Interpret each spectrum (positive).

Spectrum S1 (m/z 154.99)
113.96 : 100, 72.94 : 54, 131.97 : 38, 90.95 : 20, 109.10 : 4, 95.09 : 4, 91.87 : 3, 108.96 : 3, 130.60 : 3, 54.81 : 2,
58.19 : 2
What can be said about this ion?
Likely inorganic or metal-containing ion. A better scan would help confirm this. Eluted at 8.5 min.

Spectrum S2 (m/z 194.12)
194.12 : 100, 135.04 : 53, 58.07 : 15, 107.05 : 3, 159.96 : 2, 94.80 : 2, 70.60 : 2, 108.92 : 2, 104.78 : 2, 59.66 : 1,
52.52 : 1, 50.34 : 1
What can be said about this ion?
[M]+ of C11H16NO2; best candidate, uncertain: (4-carboxyphenyl)methyl-trimethylazanium, C[N+](C)(C)Cc1ccc(C(=O)O)cc1. A better scan would help confirm this. Eluted at 8.6 min.
Ranked candidates for C11H16NO2 [M]+: (4-carboxyphenyl)methyl-trimethylazanium, C[N+](C)(C)Cc1ccc(C(=O)O)cc1: 0.52; (3-carboxyphenyl)methyl-trimethylazanium, C[N+](C)(C)Cc1cccc(C(=O)O)c1: 0.06; something else: 0.42

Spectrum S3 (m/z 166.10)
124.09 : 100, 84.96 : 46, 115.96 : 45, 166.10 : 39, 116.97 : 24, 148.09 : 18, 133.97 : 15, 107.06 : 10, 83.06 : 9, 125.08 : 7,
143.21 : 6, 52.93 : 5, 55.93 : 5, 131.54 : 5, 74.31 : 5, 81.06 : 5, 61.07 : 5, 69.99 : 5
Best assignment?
Composition C8H12N3O+; not identified further. A better scan would help confirm this. Eluted at 8.6 min.

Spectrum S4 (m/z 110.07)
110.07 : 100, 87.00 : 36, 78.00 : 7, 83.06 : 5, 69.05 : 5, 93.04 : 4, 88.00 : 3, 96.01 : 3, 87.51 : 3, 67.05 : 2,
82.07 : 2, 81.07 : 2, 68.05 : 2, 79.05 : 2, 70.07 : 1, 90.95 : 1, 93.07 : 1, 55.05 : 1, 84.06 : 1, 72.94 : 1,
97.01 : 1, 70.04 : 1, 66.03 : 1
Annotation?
Composition C5H8N3+; not identified further. A better scan would help confirm this. Eluted at 8.9 min.

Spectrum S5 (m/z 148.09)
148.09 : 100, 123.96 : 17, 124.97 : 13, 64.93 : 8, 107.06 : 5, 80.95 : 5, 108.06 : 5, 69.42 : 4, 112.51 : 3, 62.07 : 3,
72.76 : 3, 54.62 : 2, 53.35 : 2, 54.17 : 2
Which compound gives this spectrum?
Best ion formula, uncertain: C8H10N3+. A better scan would help confirm this. Eluted at 9.0 min.

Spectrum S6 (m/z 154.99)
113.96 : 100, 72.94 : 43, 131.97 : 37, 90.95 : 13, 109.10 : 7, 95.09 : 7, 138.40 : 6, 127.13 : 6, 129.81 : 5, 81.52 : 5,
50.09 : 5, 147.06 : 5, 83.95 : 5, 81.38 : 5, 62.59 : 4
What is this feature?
Likely inorganic or metal-containing ion. A better scan would help confirm this. Eluted at 9.1 min.

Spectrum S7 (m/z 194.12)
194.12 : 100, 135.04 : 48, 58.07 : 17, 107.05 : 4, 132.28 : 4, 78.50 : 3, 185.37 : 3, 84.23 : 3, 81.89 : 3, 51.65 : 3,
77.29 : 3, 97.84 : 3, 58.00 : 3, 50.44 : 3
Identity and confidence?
[M]+ of C11H16NO2; best candidate, uncertain: (4-carboxyphenyl)methyl-trimethylazanium, C[N+](C)(C)Cc1ccc(C(=O)O)cc1. A better scan would help confirm this. Eluted at 9.1 min.
Ranked candidates for C11H16NO2 [M]+: (4-carboxyphenyl)methyl-trimethylazanium, C[N+](C)(C)Cc1ccc(C(=O)O)cc1: 0.53; (3-carboxyphenyl)methyl-trimethylazanium, C[N+](C)(C)Cc1cccc(C(=O)O)c1: 0.06; something else: 0.41

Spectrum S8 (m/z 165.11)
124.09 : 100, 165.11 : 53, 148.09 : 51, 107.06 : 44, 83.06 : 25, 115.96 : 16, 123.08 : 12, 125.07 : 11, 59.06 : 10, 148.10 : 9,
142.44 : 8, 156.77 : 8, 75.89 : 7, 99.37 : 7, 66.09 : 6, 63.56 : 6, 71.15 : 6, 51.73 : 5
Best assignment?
Composition C8H13N4+; not identified further. A better scan would help confirm this. Eluted at 9.2 min.

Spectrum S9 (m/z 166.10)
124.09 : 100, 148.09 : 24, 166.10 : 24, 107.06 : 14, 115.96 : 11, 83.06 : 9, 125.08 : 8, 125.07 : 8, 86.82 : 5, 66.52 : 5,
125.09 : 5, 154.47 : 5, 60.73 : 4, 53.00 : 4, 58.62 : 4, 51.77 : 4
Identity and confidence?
C8H12N3O+; most likely C8H11N3O as [M+H]+. No structure assigned. A better scan would help confirm this. Eluted at 9.2 min.

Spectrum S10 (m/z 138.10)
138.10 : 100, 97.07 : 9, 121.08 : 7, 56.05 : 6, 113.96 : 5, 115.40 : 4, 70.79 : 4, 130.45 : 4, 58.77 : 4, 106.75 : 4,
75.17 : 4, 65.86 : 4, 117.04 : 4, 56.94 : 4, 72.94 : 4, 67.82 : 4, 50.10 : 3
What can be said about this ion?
Composition C7H12N3+; not identified further. A better scan would help confirm this. Eluted at 9.3 min.

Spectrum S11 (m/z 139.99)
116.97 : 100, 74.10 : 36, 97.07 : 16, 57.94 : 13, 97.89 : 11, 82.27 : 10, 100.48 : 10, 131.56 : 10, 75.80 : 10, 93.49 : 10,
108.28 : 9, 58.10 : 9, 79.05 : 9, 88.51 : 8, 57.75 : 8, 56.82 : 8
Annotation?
Likely inorganic or metal-containing ion. A better scan would help confirm this. Eluted at 9.3 min.

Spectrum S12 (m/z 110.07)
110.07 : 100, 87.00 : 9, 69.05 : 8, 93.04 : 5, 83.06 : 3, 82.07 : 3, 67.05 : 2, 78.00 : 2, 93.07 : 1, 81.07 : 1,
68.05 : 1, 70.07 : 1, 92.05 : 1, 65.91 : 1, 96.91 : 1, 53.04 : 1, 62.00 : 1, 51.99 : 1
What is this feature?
Composition C5H8N3+; not identified further. A better scan would help confirm this. Eluted at 9.4 min.

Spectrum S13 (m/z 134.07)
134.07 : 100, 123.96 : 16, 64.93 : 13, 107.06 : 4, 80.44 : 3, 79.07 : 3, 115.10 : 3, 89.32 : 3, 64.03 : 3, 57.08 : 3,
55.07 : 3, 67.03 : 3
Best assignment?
Best ion formula, uncertain: C7H8N3+. A better scan would help confirm this. Eluted at 9.5 min.

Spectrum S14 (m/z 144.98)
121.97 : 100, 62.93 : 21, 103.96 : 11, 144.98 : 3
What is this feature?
Likely inorganic or metal-containing ion. A better scan would help confirm this. Eluted at 9.5 min.

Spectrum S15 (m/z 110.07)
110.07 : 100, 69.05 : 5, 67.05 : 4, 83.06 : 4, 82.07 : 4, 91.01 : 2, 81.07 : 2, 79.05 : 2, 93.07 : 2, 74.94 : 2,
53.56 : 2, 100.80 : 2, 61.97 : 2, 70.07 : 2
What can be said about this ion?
Composition C5H8N3+; not identified further. A better scan would help confirm this. Eluted at 10.0 min.

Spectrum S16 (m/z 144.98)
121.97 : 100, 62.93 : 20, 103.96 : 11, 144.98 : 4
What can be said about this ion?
Likely inorganic or metal-containing ion. A better scan would help confirm this. Eluted at 10.0 min.

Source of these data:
MS platform: Q Exactive
Sample: method: C18 RP, positive, Q Exactive; run type: blank
Title: Pseudomonas psychrophila strain JB418 W and M
Tags: bacteria, cheese culture
MassIVE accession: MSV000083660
